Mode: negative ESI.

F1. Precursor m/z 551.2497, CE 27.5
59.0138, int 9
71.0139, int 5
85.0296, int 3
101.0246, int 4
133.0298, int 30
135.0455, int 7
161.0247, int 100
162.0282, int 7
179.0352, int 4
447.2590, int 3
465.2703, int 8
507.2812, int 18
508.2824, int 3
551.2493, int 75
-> Ion C28H39O11-, likely [M-H]- of C28H40O11; structure open. Likely class: Prenol lipids. Confidence 0.82.
Peak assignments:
- m/z 551.2493 precursor
- m/z 179.0352 C9H7O4-
- m/z 161.0247 C9H5O3-
- m/z 135.0455 C8H7O2-
- m/z 133.0298 C8H5O2-
- m/z 71.0139 C3H3O2-
- m/z 59.0138 C2H3O2-

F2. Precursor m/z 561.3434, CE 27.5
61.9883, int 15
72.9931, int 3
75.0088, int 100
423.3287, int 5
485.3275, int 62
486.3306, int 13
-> Tentative composition C32H49O8-. Confidence 0.76.
Peak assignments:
- m/z 485.3275 C30H45O5- loss of C2H4O3
- m/z 423.3287 C29H43O2-
- m/z 75.0088 C2H3O3-

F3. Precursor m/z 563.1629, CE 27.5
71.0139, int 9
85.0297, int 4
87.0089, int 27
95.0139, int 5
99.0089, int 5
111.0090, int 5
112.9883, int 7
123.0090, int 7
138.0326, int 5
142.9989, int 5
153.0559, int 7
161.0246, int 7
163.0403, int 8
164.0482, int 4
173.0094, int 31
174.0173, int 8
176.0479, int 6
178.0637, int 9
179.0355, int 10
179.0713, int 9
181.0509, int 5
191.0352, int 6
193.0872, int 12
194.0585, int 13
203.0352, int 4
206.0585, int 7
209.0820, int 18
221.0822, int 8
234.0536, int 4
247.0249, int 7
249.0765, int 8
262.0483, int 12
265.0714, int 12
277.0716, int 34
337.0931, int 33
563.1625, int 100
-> Tentative composition C23H31O16-. Confidence 0.83.
Peak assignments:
- m/z 563.1625 precursor
- m/z 337.0931 C16H17O8-
- m/z 277.0716 C14H13O6-
- m/z 265.0714 C13H13O6-
- m/z 262.0483 C13H10O6-•
- m/z 249.0765 C13H13O5-
- m/z 247.0249 C12H7O6-
- m/z 234.0536 C12H10O5-•
- m/z 221.0822 C12H13O4-
- m/z 209.0820 C11H13O4-
- m/z 206.0585 C11H10O4-•
- m/z 203.0352 C11H7O4-
- m/z 194.0585 C10H10O4-•
- m/z 193.0872 C11H13O3-
- m/z 191.0352 C10H7O4-
- m/z 181.0509 C9H9O4-
- m/z 179.0713 C10H11O3-
- m/z 179.0355 C9H7O4-
- m/z 178.0637 C10H10O3-•
- m/z 176.0479 C10H8O3-•
- m/z 174.0173 C6H6O6-•
- m/z 173.0094 C6H5O6-
- m/z 164.0482 C9H8O3-•
- m/z 163.0403 C9H7O3-
- m/z 161.0246 C9H5O3-
- m/z 153.0559 C8H9O3-
- m/z 142.9989 C5H3O5-
- m/z 138.0326 C7H6O3-•
- m/z 112.9883 C4HO4-
- m/z 111.0090 C5H3O3-
- m/z 99.0089 C4H3O3-
- m/z 95.0139 C5H3O2-
- m/z 87.0089 C3H3O3-
- m/z 85.0297 C4H5O2-
- m/z 71.0139 C3H3O2-

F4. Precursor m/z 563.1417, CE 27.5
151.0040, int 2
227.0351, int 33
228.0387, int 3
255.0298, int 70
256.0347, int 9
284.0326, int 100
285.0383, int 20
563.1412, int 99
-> Tentatively CC1OC(OC2C(Oc3c(-c4ccc(O)cc4)oc4cc(O)cc(O)c4c3=O)OCC(O)C2O)C(O)C(O)C1O or a related isomer (C26H28O14, [M-H]-). Confidence 0.53.
Chance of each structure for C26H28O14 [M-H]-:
- Artabotryside B, CC1OC(OC2C(Oc3c(-c4ccc(O)cc4)oc4cc(O)cc(O)c4c3=O)OC(CO)C2O)C(O)C(O)C1O 0.30
- CC1OC(OC2C(Oc3c(-c4ccc(O)cc4)oc4cc(O)cc(O)c4c3=O)OCC(O)C2O)C(O)C(O)C1O 0.08
- not listed 0.62
Peak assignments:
- m/z 563.1412 precursor
- m/z 284.0326 C15H8O6-•
- m/z 227.0351 C13H7O4-

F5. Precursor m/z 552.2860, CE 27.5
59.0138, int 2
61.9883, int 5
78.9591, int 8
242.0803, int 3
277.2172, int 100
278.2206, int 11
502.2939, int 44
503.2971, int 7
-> A weak lead: LPC 18:3, C26H48NO7P, [M+Cl]-. Confidence 0.60.
Peak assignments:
- m/z 277.2172 C18H29O2-

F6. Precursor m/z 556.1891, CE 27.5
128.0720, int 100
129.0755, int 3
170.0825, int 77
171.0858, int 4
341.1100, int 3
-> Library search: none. Formula candidates: C21H34NO16- (86% of fragment height). Small ions: 170.0825 C8H12NO3-, 128.0720 C6H10NO2-.

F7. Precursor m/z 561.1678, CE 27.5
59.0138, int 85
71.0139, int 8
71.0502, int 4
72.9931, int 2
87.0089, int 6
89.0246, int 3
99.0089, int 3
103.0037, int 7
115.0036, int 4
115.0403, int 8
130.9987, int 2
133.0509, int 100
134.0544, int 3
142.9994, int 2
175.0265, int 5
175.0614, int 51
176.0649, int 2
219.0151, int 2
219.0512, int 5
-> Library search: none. No confident formula. Small ions: 133.0509 C5H9O4-, 115.0403 C5H7O3-, 103.0037 C3H3O4-, 87.0089 C3H3O3-, 71.0139 C3H3O2-, 59.0138 C2H3O2-.

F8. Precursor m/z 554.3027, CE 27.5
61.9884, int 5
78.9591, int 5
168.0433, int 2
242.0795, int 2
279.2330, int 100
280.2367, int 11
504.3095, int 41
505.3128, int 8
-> Probably LPC 18:2, C26H50NO7P, as [M+Cl]-. Confidence 0.71.
Peak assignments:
- m/z 279.2330 C18H31O2-

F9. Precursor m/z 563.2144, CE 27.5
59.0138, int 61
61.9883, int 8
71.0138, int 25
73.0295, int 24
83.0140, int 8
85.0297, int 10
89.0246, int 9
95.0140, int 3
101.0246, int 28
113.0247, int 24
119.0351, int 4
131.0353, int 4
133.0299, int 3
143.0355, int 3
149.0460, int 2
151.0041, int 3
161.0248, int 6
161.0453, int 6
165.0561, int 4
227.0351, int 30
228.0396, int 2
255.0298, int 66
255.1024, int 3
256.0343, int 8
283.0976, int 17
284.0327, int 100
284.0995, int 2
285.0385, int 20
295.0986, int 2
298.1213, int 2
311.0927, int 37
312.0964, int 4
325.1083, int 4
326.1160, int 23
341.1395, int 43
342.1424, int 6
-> Tentative composition C28H35O12-. The call may need more than this one scan. Confidence 0.61.
Peak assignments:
- m/z 341.1395 C20H21O5-
- m/z 326.1160 C19H18O5-•
- m/z 325.1083 C19H17O5-
- m/z 311.0927 C18H15O5-
- m/z 284.0327 C15H8O6-•
- m/z 283.0976 C17H15O4-
- m/z 227.0351 C13H7O4-
- m/z 165.0561 C9H9O3-
- m/z 161.0453 C6H9O5-
- m/z 161.0248 C9H5O3-
- m/z 113.0247 C5H5O3-
- m/z 101.0246 C4H5O3-
- m/z 89.0246 C3H5O3-
- m/z 85.0297 C4H5O2-
- m/z 83.0140 C4H3O2-
- m/z 73.0295 C3H5O2-
- m/z 71.0138 C3H3O2-
- m/z 59.0138 C2H3O2-

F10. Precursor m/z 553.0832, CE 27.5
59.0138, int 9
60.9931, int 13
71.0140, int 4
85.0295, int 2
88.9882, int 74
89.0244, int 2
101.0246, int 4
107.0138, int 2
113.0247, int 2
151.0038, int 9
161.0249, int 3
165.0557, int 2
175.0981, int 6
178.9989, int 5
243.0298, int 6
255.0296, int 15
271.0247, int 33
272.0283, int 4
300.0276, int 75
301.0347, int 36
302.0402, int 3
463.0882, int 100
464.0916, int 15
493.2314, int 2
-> Ion C23H21O16-, likely [M-H]- of C23H22O16; structure open. Confidence 0.73.
Peak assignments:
- m/z 463.0882 C21H19O12- loss of C2H2O4
- m/z 300.0276 C15H8O7-•
- m/z 243.0298 C13H7O5-
- m/z 101.0246 C4H5O3-
- m/z 88.9882 C2HO4-
- m/z 71.0140 C3H3O2-
- m/z 60.9931 CHO3-
- m/z 59.0138 C2H3O2-

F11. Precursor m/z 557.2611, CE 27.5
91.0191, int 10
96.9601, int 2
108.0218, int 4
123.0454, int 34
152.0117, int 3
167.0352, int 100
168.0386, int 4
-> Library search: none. Formula candidates: C28H37N4O8- (95% of fragment height). Small ions: 123.0454 C7H7O2-.

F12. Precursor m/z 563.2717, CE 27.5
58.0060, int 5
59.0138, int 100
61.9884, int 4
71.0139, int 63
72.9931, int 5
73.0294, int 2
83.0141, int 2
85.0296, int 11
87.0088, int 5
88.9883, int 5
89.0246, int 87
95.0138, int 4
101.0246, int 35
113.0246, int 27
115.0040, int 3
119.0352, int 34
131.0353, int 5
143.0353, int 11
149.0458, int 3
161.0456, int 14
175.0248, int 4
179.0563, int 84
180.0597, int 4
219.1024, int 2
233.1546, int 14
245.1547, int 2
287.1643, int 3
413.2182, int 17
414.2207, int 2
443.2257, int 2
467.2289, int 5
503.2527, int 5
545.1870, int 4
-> Tentative composition C26H43O13-. Confidence 0.81.
Peak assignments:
- m/z 467.2289 C24H35O9- loss of C2H8O4
- m/z 413.2182 C21H33O8-
- m/z 233.1546 C15H21O2-
- m/z 179.0563 C6H11O6-
- m/z 175.0248 C6H7O6-
- m/z 161.0456 C6H9O5-
- m/z 143.0353 C6H7O4-
- m/z 131.0353 C5H7O4-
- m/z 119.0352 C4H7O4-
- m/z 113.0246 C5H5O3-
- m/z 101.0246 C4H5O3-
- m/z 95.0138 C5H3O2-
- m/z 89.0246 C3H5O3-
- m/z 88.9883 C2HO4-
- m/z 87.0088 C3H3O3-
- m/z 85.0296 C4H5O2-
- m/z 72.9931 C2HO3-
- m/z 71.0139 C3H3O2-
- m/z 59.0138 C2H3O2-

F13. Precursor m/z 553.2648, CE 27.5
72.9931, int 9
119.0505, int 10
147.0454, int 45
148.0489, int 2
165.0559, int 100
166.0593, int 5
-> Tentative composition C28H41O11-. Confidence 0.77.
Peak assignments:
- m/z 165.0559 C9H9O3-
- m/z 147.0454 C9H7O2-
- m/z 119.0505 C8H7O-
- m/z 72.9931 C2HO3-

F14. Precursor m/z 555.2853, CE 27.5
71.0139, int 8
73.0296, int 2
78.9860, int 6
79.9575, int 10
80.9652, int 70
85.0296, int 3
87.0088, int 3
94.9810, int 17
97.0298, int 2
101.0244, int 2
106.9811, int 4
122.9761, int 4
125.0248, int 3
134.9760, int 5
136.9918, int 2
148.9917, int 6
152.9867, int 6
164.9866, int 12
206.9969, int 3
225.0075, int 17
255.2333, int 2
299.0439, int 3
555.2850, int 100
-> A weak lead: SQMG 16:0, C25H48O11S, [M-H]-. Confidence 0.62.
Peak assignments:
- m/z 555.2850 precursor
- m/z 299.0439 C9H15O9S-
- m/z 225.0075 C6H9O7S-
- m/z 206.9969 C6H7O6S-
- m/z 164.9866 C4H5O5S-
- m/z 152.9867 C3H5O5S-
- m/z 148.9917 C4H5O4S-
- m/z 134.9760 C3H3O4S-
- m/z 125.0248 C6H5O3-
- m/z 122.9761 C2H3O4S-
- m/z 106.9811 C2H3O3S-
- m/z 94.9810 CH3O3S-
- m/z 80.9652 HO3S-
- m/z 78.9860 CH3O2S-
- m/z 71.0139 C3H3O2-

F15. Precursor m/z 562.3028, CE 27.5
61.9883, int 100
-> Tentative composition C31H40N5O5-. Confidence 0.62.

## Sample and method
Source given for the study: Ziziphus jujuba
Acquired on: Q Exactive
Data set: Reference metabolome of Ziziphus jujuba, several tissues, redundant spectra removed
